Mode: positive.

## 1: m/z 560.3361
104.1081	195	C5H14NO+
107.0840	39
124.9922	31
141.1297	32
143.0723	31
183.9408	36
184.0407	31
184.0739	999	C5H15NO4P+
186.0778	33
237.1088	34
245.1930	34
258.1048	69
283.2106	31
300.0484	36
325.1654	31
366.6605	48
380.7084	38
391.9679	36
443.0951	31
458.1156	47
473.2305	51	C23H38O8P+ loss of C5H13N
494.1525	35
498.3301	31
524.3102	33
536.5203	33
537.0369	33
538.9387	32
541.3663	34
542.3286	990	C28H49NO7P+ loss of H2O
542.7476	38
543.2181	35
543.3279	154
544.3273	61
545.3548	32
557.4057	58
560.3344	193	C28H51NO8P+ (precursor)
-> Probably LPC 20:4;O, C28H50NO8P, as [M+H]+. A better scan would help confirm this. Confidence 0.76. tR 404 s.

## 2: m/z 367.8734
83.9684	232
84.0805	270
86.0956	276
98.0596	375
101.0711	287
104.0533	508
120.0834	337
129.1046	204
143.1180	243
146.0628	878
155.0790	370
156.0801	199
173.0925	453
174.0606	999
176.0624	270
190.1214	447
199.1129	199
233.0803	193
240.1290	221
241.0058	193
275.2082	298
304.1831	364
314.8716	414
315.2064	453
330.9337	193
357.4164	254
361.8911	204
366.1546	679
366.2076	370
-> Fragments with one fitting formula: 101.0711 C4H9N2O+, 86.0956 C5H12N+, 84.0805 C5H10N+. No confident formula. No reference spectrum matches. tR 199 s.

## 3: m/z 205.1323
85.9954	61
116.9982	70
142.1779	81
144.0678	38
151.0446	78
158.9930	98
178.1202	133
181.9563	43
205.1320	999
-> Composition C10H18N2NaO+; not identified further. Another ion of the same compound would help confirm this. tR 269 s.

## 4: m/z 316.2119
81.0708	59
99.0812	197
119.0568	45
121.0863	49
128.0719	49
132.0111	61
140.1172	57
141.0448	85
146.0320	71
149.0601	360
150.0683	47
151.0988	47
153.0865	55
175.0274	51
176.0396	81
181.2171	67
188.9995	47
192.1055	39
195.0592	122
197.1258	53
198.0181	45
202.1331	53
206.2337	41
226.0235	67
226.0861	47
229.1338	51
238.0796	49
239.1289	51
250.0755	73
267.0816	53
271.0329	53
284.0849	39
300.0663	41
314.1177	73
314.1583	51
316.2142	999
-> Best ion formula, uncertain: C16H30NO5+. A better scan would help confirm this. tR 235 s.

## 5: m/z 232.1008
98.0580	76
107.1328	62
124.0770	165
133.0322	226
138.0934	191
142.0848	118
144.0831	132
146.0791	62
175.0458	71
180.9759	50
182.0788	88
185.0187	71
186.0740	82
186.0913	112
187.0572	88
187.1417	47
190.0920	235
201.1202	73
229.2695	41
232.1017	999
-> Best ion formula, uncertain: C10H18NO3S+. A better scan would help confirm this. tR 271 s.

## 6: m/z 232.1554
86.0956	47	C5H12N+
112.1150	97
116.0003	52
120.0771	115
120.9746	67
130.1050	50
131.0203	67
132.1013	50	C6H14NO2+
143.9467	70
143.9735	50
158.1210	207
159.1203	55
186.1495	999	C10H20NO2+ loss of CH2O2
187.1520	157
189.0473	30
192.0284	40
209.1202	40
213.0166	52
215.0958	60
232.1515	359
-> Best ion formula, uncertain: C11H22NO4+. The call may need more than this one scan. Confidence 0.58. tR 200 s.

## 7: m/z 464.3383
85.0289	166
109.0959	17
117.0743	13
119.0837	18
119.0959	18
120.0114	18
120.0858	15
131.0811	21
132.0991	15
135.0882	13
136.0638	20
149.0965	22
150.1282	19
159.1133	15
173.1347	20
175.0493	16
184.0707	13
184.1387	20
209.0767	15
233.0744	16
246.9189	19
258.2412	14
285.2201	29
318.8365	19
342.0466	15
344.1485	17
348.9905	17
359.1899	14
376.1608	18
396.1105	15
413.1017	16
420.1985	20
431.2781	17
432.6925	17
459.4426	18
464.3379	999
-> Best ion formula, uncertain: C27H46NO5+. tR 459 s.

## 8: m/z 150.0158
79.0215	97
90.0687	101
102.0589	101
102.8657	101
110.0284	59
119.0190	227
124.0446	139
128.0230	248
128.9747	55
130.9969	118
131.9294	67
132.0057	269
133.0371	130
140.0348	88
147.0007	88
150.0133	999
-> Mass differences fit H2O to 132.0057. No confident formula. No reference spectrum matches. tR 400 s.

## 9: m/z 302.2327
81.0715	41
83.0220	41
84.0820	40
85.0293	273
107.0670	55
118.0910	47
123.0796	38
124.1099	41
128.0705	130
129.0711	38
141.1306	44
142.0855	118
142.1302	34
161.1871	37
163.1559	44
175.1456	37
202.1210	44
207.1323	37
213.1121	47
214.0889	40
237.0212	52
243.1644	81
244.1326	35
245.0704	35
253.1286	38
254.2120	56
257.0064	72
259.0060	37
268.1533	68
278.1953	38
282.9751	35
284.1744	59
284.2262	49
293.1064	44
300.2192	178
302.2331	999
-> Ion C16H32NO4+, likely [M+H]+ of C16H31NO4; structure open. tR 339 s.

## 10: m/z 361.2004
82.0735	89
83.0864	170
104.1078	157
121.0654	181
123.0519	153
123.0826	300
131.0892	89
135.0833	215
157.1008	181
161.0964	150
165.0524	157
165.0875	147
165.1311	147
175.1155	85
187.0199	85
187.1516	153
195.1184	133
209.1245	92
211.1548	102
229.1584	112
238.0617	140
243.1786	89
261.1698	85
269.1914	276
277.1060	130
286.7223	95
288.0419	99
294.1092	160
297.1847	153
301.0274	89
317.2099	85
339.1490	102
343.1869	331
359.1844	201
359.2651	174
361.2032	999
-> Best ion formula, uncertain: C21H29O5+. tR 328 s.

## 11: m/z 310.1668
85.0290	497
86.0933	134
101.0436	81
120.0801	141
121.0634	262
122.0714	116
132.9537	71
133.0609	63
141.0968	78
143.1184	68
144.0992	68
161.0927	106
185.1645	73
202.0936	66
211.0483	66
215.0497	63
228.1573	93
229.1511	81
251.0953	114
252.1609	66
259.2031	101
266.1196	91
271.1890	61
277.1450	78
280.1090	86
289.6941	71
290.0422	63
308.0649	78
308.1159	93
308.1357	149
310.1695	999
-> Best ion formula, uncertain: C16H24NO5+. tR 203 s.

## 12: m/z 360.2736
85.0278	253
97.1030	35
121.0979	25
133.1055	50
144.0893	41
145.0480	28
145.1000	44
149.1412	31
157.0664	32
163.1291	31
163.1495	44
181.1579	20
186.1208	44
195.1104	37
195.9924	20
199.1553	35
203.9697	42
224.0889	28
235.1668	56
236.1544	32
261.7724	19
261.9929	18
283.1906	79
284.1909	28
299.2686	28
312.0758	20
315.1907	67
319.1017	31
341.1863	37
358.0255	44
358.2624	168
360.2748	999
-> Fragments with one fitting formula: 163.1495 C12H19+, 149.1412 C5H17N4O+, 97.1030 C7H13+. Candidate ion formulas, none certain: C19H38NO5+ (42% of fragment height). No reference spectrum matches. tR 335 s.

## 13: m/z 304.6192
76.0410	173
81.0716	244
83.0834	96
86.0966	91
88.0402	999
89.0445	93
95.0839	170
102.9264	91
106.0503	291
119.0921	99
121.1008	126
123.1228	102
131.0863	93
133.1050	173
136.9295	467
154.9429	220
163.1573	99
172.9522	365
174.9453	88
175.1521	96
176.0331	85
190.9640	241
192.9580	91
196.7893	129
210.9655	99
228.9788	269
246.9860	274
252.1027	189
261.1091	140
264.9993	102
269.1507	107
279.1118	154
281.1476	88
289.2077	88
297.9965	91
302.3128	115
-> Fragments with one fitting formula: 88.0402 C3H6NO2+, 86.0966 C5H12N+, 81.0716 C6H9+, 76.0410 C2H6NO2+. No confident formula. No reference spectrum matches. tR 476 s.

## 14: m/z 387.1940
81.0694	114	C6H9+
83.0490	111	C5H7O+
91.0570	75
101.0588	69
109.1004	78
125.0631	83
146.0338	114
162.0201	78
175.0159	691
175.0427	69
185.0222	89
193.0242	89	C8H5N2O4+
227.0228	72
244.2706	80
248.2337	75
261.1820	72
266.0093	105
273.1131	83	C16H17O4+
275.0716	239
275.1011	72
276.0687	75
293.3380	92
300.0686	164
305.0183	83
311.3096	86
315.2284	75
317.1979	69
328.1411	78
331.0749	111
331.1328	999	C17H19N2O5+ loss of C4H8
332.1368	191
342.1294	78
373.0305	72
385.2240	136
385.2939	108
387.1936	952	C21H27N2O5+ (precursor)
-> Best ion formula, uncertain: C21H27N2O5+. Confidence 0.65. tR 428 s.

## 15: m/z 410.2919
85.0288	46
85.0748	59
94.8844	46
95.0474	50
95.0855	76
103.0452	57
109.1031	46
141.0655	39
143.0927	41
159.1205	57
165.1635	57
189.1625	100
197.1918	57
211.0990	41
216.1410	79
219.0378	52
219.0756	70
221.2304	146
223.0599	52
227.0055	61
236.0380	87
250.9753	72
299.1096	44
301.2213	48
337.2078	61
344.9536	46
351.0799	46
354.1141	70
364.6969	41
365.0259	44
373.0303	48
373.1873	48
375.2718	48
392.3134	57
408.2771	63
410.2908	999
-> Best ion formula, uncertain: C23H40NO5+. tR 390 s.

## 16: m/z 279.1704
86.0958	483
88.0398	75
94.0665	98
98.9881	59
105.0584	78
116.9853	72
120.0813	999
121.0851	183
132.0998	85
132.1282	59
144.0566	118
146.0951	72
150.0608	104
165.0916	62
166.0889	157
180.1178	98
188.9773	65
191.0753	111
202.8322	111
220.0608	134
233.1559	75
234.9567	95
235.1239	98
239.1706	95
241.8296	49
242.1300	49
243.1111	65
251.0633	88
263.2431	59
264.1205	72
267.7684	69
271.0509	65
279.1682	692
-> Fragments with one fitting formula: 120.0813 C8H10N+, 94.0665 C6H8N+, 88.0398 C3H6NO2+, 86.0958 C5H12N+. Candidate ion formulas, none certain: C15H23N2O3+ (43% of fragment height). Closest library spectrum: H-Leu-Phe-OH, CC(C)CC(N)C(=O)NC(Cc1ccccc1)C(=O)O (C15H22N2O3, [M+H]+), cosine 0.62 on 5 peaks; too weak to name it. tR 226 s.

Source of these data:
Sample origin: Mus musculus
Instrument: Bruker impact HD (Q-TOF)
Time: embryonic day 17.5
Material: placenta
Study: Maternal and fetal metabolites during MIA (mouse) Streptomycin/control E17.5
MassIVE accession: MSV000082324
